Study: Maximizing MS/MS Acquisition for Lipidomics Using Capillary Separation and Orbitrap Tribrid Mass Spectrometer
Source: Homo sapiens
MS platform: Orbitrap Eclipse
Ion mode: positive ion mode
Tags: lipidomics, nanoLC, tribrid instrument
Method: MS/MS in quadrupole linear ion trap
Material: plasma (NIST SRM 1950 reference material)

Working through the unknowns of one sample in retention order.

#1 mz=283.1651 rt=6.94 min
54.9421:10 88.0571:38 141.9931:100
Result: Ion formula probably C14H23N2O4+. A better scan would help confirm this. Some main peaks are unassigned, so the spectrum may be mixed.

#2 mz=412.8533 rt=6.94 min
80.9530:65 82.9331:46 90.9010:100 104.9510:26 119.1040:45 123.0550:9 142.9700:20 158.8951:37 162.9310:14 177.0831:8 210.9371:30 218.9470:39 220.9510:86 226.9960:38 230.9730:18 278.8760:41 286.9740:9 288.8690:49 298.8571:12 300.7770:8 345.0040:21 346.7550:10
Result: Reads as inorganic or metal-containing ion.

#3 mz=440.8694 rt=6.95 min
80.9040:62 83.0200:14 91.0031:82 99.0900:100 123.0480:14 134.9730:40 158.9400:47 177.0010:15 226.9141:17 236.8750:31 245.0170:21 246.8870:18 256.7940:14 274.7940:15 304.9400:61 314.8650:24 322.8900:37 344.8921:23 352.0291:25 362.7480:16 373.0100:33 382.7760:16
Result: Reads as inorganic or metal-containing ion.
